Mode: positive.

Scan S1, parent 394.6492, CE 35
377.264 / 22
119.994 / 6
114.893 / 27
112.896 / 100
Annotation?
Reads as inorganic or metal-containing ion. This scan alone may not settle the call. Elutes at 1337 s.

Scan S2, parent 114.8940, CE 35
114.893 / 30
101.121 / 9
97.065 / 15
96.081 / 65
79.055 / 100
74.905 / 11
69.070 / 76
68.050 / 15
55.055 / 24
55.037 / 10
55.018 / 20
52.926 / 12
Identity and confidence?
No confident formula. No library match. Elutes at 1342 s.

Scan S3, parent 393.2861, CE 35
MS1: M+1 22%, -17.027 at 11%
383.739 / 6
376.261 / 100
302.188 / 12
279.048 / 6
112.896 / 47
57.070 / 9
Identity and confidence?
[M+NH4]+ of C21H33N3O3; a weak lead is CC(C)(C)C(=O)Nc1cc(NC(=O)C(C)(C)C)cc(NC(=O)C(C)(C)C)c1 or something close to it. Class: Benzene and substituted derivatives. Elutes at 1337 s.
Peaks: 57.070 C4H9+; 376.261 C21H34N3O3+ loss of NH3
Possible structures for C21H33N3O3 [M+NH4]+ (probability): 43% CC(C)(C)C(=O)Nc1cc(NC(=O)C(C)(C)C)cc(NC(=O)C(C)(C)C)c1; 57% something else

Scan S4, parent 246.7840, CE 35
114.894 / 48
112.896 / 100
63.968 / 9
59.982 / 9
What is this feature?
Reads as inorganic or metal-containing ion. This scan alone may not settle the call. Elutes at 1337 s.

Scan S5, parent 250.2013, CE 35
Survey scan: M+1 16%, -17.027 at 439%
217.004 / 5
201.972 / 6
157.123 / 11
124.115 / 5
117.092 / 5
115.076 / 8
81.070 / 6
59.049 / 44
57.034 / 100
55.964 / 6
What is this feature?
Best ion formula, uncertain: C12H28NO4+. Elutes at 1342 s.
Peaks: 57.034 C3H5O+; 59.049 C3H7O+; 81.070 C6H9+; 115.076 C6H11O2+; 117.092 C6H13O2+; 157.123 C9H17O2+ loss of C3H11NO2
Possible structures for C12H24O4 [M+NH4]+ (probability): 31% C=CCOCC(C)OCC(C)OCC(C)O; 5% 2-[2-(2-prop-2-enoxypropoxy)propoxy]propan-1-ol, C=CCOC(C)COC(C)COC(C)CO; 64% something else

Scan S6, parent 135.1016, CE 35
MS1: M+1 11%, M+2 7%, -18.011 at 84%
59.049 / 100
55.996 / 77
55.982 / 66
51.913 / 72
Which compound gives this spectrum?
C6H15O3+; most likely C6H14O3 as [M+H]+. No structure assigned. Some main peaks are unassigned, so the spectrum may be mixed. Elutes at 1340 s.

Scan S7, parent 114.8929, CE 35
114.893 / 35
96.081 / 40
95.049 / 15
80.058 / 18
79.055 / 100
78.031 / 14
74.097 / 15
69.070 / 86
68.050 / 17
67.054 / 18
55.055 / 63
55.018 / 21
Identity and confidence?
No confident formula. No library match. Elutes at 1339 s.

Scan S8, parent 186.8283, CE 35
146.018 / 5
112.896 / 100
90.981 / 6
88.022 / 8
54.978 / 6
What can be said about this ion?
Reads as inorganic or metal-containing ion. Elutes at 1341 s.

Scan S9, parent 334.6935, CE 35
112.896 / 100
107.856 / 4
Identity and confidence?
Reads as inorganic or metal-containing ion. Elutes at 1340 s.

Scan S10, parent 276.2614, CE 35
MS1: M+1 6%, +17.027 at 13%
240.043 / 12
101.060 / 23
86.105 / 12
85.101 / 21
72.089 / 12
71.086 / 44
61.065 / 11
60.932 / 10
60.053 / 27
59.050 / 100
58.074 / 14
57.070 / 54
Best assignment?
C16H35O3+; most likely C16H34O3 as [M+H]+. No structure assigned. The selected precursor is its M+1 isotope peak. Elutes at 1339 s.

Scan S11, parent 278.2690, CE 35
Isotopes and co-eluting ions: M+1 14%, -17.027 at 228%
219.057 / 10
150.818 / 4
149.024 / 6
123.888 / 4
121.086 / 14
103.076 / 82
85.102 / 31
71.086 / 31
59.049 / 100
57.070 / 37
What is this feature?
[M+NH4]+ of C15H32O3; a weak lead is 1-[2-(2-methoxyethoxy)ethoxy]decane, CCCCCCCCCCOCCOCCOC or something close to it. Class: Organooxygen compounds. Elutes at 1339 s.
Peaks: 57.070 C4H9+; 59.049 C3H7O+; 71.086 C5H11+; 85.102 C6H13+; 103.076 C5H11O2+; 121.086 C5H13O3+
Possible structures for C15H32O3 [M+NH4]+ (probability): 52% 1-[2-(2-methoxyethoxy)ethoxy]decane, CCCCCCCCCCOCCOCCOC; 4% 2-(1-decoxypropan-2-yloxy)ethanol, CCCCCCCCCCOCC(C)OCCO; 44% something else

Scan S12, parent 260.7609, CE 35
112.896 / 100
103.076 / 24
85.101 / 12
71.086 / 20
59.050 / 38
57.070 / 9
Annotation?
No confident formula. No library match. The spectrum may be mixed. Elutes at 1340 s.

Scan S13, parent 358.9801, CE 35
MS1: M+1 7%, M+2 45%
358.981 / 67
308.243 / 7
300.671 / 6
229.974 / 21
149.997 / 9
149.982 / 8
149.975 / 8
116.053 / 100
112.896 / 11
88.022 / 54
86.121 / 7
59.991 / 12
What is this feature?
Probably not a sample metabolite as such: aluminium adduct ion, AlC15H8O7S+. Elutes at 1339 s.

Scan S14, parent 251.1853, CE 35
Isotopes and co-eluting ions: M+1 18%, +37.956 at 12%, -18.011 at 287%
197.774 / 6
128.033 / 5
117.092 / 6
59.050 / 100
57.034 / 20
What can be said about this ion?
[M+H]+ of C12H26O5; best candidate, uncertain: Tetrapropylene glycol, CC(O)COC(C)COC(C)COC(C)CO. Elutes at 1339 s.
Peaks: 57.034 C3H5O+; 59.050 C3H7O+; 117.092 C6H13O2+
Possible structures for C12H26O5 [M+H]+ (probability): 53% Tetrapropylene glycol, CC(O)COC(C)COC(C)COC(C)CO; 6% CC(O)COC(C)COCC(C)OCC(C)O; 5% 1-[2-[2-(2-hydroxypropoxy)propoxy]propoxy]propan-2-ol, CC(O)COCC(C)OCC(C)OCC(C)O; 5% CC(O)COCC(C)OC(C)COCC(C)O; 5% 3-[3-[3-(3-hydroxypropoxy)propoxy]propoxy]propan-1-ol, OCCCOCCCOCCCOCCCO; 26% something else

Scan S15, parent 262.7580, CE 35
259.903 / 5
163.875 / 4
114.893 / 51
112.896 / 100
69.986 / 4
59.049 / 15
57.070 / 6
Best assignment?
Reads as inorganic or metal-containing ion. This scan alone may not settle the call. Elutes at 1339 s.

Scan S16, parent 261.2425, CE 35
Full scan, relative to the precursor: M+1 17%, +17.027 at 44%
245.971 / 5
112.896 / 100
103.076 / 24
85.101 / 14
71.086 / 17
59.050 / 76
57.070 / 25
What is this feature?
C15H33O3+; most likely C15H32O3 as [M+H]+. No structure assigned. Elutes at 1338 s.
Peaks: 57.070 C4H9+; 59.050 C3H7O+; 71.086 C5H11+; 85.101 C6H13+; 103.076 C5H11O2+
Possible structures for C15H32O3 [M+H]+ (probability): 45% 1-[2-(2-methoxyethoxy)ethoxy]decane, CCCCCCCCCCOCCOCCOC; 55% something else

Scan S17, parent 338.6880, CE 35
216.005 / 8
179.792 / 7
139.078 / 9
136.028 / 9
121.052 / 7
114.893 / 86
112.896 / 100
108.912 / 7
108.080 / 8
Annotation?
Reads as inorganic or metal-containing ion. Elutes at 1340 s.

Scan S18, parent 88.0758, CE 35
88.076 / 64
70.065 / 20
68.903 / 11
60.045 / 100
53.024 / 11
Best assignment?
C4H10NO+; most likely C4H9NO as [M+H]+. No structure assigned. Elutes at 1337 s.
Peaks: 60.045 C2H6NO+ loss of C2H4; 70.065 C4H8N+ loss of H2O; 88.076 precursor
Possible structures (probability): 30% N-ethylacetamide, CCNC(C)=O as [M+H]+; 10% 1-hydroxy-1-methylazetidin-1-ium, C[N+]1(O)CCC1 as [M]+; 4% [(2S,3S)-3-methylaziridin-2-yl]methanol, CC1NC1CO as [M+H]+ (in silico); 56% something else

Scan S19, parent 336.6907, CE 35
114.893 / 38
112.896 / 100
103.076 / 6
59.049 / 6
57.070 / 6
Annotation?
Reads as inorganic or metal-containing ion. Elutes at 1339 s.

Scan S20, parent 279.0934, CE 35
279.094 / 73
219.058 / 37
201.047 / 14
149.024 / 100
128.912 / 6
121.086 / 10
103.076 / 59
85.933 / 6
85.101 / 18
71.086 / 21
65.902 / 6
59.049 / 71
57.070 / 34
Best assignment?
Best ion formula, uncertain: C18H16OP+. The spectrum may be mixed. Elutes at 1337 s.

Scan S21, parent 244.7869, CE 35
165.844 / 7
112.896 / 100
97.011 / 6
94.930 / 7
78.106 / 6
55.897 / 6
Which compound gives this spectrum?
Reads as inorganic or metal-containing ion. Elutes at 1337 s.

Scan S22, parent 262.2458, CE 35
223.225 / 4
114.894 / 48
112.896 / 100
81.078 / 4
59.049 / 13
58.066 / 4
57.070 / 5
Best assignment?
Ion formula C15H33O3+; adduct and structure open. The selected precursor is its M+1 isotope peak. The spectrum may be mixed. Elutes at 1340 s.

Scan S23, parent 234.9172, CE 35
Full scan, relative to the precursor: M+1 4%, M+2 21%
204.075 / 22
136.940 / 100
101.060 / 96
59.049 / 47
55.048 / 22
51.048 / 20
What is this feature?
Mass differences fit H3PO4 to 136.940. No confident formula. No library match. Elutes at 1342 s.

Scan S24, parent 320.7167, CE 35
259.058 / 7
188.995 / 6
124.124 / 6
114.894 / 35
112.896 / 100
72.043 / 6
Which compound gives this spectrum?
Reads as inorganic or metal-containing ion. This scan alone may not settle the call. Elutes at 1340 s.

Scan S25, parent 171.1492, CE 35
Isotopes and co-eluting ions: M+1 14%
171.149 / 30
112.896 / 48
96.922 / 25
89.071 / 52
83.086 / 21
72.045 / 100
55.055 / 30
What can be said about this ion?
[M+H]+ of C9H18N2O; best candidate, uncertain: 3-Cyclohexyl-1,1-dimethylurea, CN(C)C(=O)NC1CCCCC1. Elutes at 1342 s.
Peaks: 55.055 C4H7+; 72.045 C3H6NO+ loss of C6H13N; 83.086 C6H11+ loss of C3H8N2O; 89.071 C3H9N2O+ loss of C6H10; 171.149 precursor
Possible structures for C9H18N2O [M+H]+ (probability): 60% 3-Cyclohexyl-1,1-dimethylurea, CN(C)C(=O)NC1CCCCC1; 5% N,N,4,4,6-pentamethyl-5,6-dihydro-1,3-oxazin-2-amine, CC1CC(C)(C)N=C(N(C)C)O1; 35% something else

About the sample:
Species: Vibrio cholerae
MS platform: Thermo Fusion Orbitrap
Study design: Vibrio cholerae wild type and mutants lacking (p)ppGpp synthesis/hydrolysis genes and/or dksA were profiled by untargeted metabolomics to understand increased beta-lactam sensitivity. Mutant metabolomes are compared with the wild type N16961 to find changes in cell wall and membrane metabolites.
Material: bacterial cells
Method: hilic pos
Strain: N16961 background
Dataset: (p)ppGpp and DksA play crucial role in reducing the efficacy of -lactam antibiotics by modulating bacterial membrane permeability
